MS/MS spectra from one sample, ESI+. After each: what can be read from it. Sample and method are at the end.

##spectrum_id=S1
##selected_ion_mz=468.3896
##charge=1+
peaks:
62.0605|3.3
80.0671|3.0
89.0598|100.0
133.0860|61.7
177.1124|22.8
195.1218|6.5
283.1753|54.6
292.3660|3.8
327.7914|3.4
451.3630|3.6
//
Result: Ion C24H54NO7+, likely [M+NH4]+ of C24H50O7; structure open. It comes off at 7.0 min.
Ranked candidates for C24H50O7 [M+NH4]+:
- Hexaethylene glycol monododecyl ether, CCCCCCCCCCCCOCCOCCOCCOCCOCCOCCO: 38%
- CCCCCCCCCCC(C)OCCOCCOCCOCCOCCOCCO (in silico): 5%
- none of these: 57%

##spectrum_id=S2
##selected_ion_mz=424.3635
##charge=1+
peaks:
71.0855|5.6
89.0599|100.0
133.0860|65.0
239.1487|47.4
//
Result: [M+NH4]+ of C22H46O6; a weak lead is Laureth-5, CCCCCCCCCCCCOCCOCCOCCOCCOCCO or something close to it. It comes off at 7.0 min.
Ranked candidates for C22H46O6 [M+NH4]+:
- Laureth-5, CCCCCCCCCCCCOCCOCCOCCOCCOCCO: 70%
- CCCCCCCCCCC(C)OCCOCCOCCOCCOCCO: 6%
- none of these: 24%

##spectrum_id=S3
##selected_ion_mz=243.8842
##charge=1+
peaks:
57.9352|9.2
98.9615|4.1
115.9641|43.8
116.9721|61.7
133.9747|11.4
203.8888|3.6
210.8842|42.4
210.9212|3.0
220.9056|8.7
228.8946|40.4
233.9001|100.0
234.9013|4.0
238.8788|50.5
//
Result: Likely inorganic or metal-containing ion. It comes off at 7.0 min.

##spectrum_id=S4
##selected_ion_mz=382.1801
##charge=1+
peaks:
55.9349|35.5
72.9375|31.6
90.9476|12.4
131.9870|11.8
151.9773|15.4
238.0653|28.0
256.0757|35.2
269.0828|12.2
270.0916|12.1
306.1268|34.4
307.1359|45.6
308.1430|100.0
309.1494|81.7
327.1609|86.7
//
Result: Likely iron adduct ion: FeC16H37NO3Cl+. It comes off at 7.0 min.

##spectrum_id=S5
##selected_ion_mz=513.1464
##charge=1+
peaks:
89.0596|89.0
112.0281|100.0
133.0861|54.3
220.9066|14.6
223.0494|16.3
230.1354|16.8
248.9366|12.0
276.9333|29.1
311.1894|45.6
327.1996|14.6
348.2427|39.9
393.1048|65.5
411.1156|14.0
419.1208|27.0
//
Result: By mass alone: 133.0861 C6H13O3+, 89.0596 C4H9O2+. Commonly read as 133.0861 (polyethylene glycol unit), 89.0596 (polyethylene glycol unit), though other structures fit. It comes off at 7.0 min.

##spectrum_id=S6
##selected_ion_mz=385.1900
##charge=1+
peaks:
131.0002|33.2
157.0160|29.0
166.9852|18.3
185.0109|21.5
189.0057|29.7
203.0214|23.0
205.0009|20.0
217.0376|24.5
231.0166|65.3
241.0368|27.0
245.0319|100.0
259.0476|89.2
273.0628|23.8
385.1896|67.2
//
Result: Likely metal adduct ion. It comes off at 7.1 min.

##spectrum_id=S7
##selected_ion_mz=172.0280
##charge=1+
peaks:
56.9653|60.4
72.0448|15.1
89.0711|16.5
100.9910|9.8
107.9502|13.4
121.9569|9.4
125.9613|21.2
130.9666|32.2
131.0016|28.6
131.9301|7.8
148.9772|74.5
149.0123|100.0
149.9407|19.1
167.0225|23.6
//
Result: Likely calcium adduct ion: CaC6H9N2Na+. It comes off at 7.1 min.

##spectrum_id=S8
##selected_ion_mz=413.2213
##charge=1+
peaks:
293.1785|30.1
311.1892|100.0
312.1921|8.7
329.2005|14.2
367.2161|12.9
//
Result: Candidate ion formulas, none certain: C19H33N4O4S+ (score 0.20, explains 93%). Losses from the precursor: CH2O2 to 367.2161. It comes off at 7.1 min.

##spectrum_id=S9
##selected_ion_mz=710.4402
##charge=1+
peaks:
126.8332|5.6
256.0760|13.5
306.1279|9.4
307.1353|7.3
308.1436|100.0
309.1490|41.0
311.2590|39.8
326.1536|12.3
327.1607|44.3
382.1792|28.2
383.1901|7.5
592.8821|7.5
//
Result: Candidate ion formulas, none certain: C38H65NO9P+ (score 0.27, explains 91%). It comes off at 7.1 min.

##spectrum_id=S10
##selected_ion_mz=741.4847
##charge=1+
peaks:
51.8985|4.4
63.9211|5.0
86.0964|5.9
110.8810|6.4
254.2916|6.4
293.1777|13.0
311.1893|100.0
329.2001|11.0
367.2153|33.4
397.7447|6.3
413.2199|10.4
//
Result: Candidate ion formulas, none certain: C46H65N2O6+ (score 0.11, explains 70%). By mass alone: 86.0964 C5H12N+. It comes off at 7.1 min.

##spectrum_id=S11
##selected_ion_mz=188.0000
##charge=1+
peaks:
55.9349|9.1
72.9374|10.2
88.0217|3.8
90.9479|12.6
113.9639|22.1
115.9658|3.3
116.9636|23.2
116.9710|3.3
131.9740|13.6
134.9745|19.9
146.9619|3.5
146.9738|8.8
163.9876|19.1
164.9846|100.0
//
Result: Likely inorganic or metal-containing ion. It comes off at 7.1 min.

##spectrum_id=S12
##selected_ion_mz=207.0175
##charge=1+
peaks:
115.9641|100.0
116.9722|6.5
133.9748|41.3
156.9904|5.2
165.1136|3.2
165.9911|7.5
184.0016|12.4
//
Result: Likely inorganic or metal-containing ion. This scan alone may not settle the call. It comes off at 7.1 min.

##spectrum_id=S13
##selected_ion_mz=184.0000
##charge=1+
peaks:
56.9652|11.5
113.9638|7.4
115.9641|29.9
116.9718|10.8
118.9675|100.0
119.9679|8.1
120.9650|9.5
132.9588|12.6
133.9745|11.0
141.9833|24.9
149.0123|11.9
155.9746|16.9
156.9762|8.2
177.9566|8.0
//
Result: Likely inorganic or metal-containing ion. It comes off at 7.2 min.

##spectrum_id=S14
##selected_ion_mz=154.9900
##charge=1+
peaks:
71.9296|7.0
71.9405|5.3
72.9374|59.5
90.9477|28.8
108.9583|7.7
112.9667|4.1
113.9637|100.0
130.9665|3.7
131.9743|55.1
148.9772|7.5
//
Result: Likely inorganic or metal-containing ion. It comes off at 7.2 min.

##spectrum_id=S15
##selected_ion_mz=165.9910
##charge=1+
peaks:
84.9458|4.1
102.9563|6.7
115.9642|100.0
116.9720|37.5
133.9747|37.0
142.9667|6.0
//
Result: Likely inorganic or metal-containing ion. It comes off at 7.2 min.

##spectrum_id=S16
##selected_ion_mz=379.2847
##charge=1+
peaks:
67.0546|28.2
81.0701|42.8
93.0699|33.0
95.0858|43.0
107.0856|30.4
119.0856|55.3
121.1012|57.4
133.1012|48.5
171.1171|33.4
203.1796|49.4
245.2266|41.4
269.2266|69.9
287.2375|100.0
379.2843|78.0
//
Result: Ion C23H39O4+, likely [M+H]+ of C23H38O4; structure open. It comes off at 7.3 min.

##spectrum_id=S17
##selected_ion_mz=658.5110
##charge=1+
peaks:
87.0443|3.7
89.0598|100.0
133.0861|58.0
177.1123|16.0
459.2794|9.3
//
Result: Ion C33H72NO11+, likely [M+NH4]+ of C33H68O11; structure open. Likely class: Organooxygen compounds. It comes off at 7.3 min.
Ranked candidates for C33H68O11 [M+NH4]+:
- C13-Alcohol-10-ethoxylate, CCCCCCCCCCCCCOCCOCCOCCOCCOCCOCCOCCOCCOCCOCCO: 23%
- CCCCCCCCCCCC(C)OCCOCCOCCOCCOCCOCCOCCOCCOCCOCCO: 20%
- CC(C)CCCCCCCCCCOCCOCCOCCOCCOCCOCCOCCOCCOCCOCCO: 5%
- none of these: 52%

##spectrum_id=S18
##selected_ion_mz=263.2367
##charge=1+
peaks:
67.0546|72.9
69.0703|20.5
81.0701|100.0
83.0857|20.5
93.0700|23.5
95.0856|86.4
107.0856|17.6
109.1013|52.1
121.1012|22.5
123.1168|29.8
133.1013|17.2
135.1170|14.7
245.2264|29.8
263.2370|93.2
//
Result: Fragment formulas: 95.0856 C7H11+, 81.0701 C6H9+. The ion is C18H31O+. Likely class: Fatty Acyls. It comes off at 7.3 min.

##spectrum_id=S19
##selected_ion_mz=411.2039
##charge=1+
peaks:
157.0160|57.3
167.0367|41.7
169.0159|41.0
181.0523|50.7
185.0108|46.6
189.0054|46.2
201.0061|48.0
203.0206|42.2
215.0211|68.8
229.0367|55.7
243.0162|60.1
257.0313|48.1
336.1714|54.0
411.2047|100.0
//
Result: Likely metal adduct ion. It comes off at 7.3 min.

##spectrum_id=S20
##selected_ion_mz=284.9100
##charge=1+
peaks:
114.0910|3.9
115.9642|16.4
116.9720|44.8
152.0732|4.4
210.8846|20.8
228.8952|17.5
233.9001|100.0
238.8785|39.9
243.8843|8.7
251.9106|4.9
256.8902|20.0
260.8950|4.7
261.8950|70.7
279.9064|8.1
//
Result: Likely inorganic or metal-containing ion. It comes off at 7.4 min.

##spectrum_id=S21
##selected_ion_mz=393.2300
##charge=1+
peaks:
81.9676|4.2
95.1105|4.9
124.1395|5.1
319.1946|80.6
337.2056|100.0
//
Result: Candidate ion formulas, none certain: C22H34ClN2O2+ (score 0.14, explains 74%). It comes off at 7.4 min.

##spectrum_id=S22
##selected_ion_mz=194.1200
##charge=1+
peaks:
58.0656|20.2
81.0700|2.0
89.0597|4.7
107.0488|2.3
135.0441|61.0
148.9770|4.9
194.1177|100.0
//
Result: Peaks explained: 135.0441 C8H7O2+, 58.0656 C3H8N+. Ion C11H16NO2+, likely [M+H]+ of C11H15NO2; structure open. It comes off at 7.4 min.
Ranked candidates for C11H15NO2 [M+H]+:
- Butyl 4-aminobenzoate, CCCCOC(=O)c1ccc(N)cc1: 35%
- pentyl pyridine-4-carboxylate, CCCCCOC(=O)c1ccncc1: 4%
- none of these: 61%

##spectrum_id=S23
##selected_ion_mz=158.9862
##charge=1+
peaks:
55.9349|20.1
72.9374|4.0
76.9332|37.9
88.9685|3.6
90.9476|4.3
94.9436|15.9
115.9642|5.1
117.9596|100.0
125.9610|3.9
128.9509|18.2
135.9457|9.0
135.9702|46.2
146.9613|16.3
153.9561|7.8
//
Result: Likely inorganic or metal-containing ion. It comes off at 7.5 min.

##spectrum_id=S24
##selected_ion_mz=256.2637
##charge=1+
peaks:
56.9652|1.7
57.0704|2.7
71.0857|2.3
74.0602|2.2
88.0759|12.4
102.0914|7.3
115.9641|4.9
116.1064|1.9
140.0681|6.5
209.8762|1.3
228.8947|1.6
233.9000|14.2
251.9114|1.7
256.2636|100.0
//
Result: [M+H]+ of C16H33NO; probably Palmitamide, CCCCCCCCCCCCCCCC(N)=O or a near isomer. It comes off at 7.6 min.

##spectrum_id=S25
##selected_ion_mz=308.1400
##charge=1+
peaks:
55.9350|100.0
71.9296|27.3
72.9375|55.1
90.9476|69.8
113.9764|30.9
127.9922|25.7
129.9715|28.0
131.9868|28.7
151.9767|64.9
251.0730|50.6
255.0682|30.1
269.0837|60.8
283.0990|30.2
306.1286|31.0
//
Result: Likely iron adduct ion: FeC12H27N3ONa+. It comes off at 7.6 min.

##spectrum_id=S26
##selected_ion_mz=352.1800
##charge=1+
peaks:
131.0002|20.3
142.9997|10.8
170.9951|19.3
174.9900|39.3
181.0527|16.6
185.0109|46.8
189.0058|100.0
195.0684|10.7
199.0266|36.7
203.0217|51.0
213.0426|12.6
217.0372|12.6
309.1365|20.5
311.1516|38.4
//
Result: Likely metal adduct ion. It comes off at 7.6 min.

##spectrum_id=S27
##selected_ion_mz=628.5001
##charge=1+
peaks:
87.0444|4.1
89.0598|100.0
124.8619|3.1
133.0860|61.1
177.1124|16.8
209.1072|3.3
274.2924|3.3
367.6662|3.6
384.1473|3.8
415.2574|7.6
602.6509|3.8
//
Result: Fragment formulas: 133.0860 C6H13O3+, 89.0598 C4H9O2+. [M+NH4]+ of C32H66O10; a weak lead is CCCCCCCCCCCCCCOCCOCCOCCOCCOCCOCCOCCOCCOCCO or something close to it. It comes off at 7.7 min.
Ranked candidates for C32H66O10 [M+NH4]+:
- CCCCCCCCCCCCCCOCCOCCOCCOCCOCCOCCOCCOCCOCCO: 66%
- none of these: 34%

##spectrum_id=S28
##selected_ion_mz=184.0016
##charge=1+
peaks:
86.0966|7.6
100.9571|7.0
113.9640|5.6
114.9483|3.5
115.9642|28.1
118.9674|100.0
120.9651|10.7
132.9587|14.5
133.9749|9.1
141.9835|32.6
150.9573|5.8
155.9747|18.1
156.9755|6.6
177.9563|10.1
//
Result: Likely inorganic or metal-containing ion. It comes off at 7.7 min.

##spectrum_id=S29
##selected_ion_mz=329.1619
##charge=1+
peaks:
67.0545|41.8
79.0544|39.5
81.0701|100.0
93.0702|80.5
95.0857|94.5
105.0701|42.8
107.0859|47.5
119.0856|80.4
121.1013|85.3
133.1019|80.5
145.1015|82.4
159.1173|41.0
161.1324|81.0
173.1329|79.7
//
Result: Candidate ion formulas, none certain: C15H26N2O4P+ (score 0.17, explains 100%). By mass alone: 121.1013 C9H13+, 95.0857 C7H11+, 81.0701 C6H9+. It comes off at 7.7 min.

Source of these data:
Species: Mus musculus
Acquired on: Q Exactive
Run details: method: reverse phase C18, positive ESI, Q Exactive; extract: methanol-water (1:1); material: esophagus
Data set: ABX 3D Mouse Plates 1-16
